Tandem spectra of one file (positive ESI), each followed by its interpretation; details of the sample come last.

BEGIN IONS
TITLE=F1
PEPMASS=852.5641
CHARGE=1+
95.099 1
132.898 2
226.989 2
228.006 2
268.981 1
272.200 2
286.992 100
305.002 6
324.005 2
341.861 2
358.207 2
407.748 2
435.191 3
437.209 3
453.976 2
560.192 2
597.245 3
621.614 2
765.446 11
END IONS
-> Best ion formula, uncertain: C43H83NO13P+. Another ion of the same compound would help confirm this. Elutes at 897 s.

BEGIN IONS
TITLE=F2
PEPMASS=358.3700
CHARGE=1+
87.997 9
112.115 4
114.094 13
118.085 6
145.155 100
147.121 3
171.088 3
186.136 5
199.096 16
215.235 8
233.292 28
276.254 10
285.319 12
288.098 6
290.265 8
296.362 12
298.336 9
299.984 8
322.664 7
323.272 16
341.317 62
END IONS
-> Best ion formula, uncertain: C22H48NO2+. Elutes at 899 s.

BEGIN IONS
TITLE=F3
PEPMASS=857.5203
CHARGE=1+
203.083 1
207.994 2
264.977 3
282.966 100
441.266 2
575.441 35
576.489 2
597.468 44
598.523 2
615.600 5
621.287 1
649.530 2
671.507 5 C38H72O7P+
672.551 6
712.748 1
769.428 3
770.421 2
800.492 2
838.551 1
839.576 2
END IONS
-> Likely the lipid PI 34:2 (C43H79O13P, [M+Na]+). This scan alone may not settle the call. Elutes at 899 s.

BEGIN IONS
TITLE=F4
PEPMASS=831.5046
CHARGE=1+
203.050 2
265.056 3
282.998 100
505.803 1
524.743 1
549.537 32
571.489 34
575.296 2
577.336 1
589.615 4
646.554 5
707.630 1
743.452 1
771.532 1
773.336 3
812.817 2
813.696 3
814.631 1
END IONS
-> Best ion formula, uncertain: C41H77NaO13P+. This scan alone may not settle the call. Elutes at 900 s.

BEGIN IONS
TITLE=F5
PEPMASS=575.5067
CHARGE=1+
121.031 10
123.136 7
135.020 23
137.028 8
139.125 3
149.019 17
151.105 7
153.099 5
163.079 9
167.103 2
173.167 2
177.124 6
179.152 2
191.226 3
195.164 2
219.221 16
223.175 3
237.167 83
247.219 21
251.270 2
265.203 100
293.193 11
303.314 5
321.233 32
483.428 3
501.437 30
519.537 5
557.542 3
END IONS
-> Best ion formula, uncertain: C37H67O4+. This scan alone may not settle the call. Much of the strong signal is not assigned to this ion. Elutes at 901 s.

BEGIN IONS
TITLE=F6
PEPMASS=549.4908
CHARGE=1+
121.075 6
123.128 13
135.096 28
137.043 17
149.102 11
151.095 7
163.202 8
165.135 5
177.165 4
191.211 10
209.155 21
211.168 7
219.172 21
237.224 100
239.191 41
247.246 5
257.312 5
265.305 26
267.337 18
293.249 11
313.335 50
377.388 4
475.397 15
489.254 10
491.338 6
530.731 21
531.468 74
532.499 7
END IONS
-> Best ion formula, uncertain: C35H65O4+. Much of the strong signal is not assigned to this ion. Elutes at 902 s.

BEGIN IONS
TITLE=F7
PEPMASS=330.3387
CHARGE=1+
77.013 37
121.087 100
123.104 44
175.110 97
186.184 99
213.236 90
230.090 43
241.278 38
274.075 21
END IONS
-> Best ion formula, uncertain: C20H44NO2+. Elutes at 904 s.

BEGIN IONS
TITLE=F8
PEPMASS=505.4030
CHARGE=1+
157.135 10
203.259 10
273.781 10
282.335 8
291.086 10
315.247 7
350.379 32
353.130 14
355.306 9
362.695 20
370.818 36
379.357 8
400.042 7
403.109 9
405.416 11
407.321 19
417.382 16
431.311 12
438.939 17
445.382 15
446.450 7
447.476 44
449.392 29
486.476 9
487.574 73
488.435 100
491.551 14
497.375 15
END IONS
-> Best ion formula, uncertain: C30H53N2O4+. This scan alone may not settle the call. Much of the strong signal is not assigned to this ion. Elutes at 905 s.

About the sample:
Organism: Homo sapiens
Mass spectrometer: LTQ Orbitrap Velos
Run details: strain: HEK293T; time: 48 h; treatment: viral protein NSP7 plasmid; material: cells
Data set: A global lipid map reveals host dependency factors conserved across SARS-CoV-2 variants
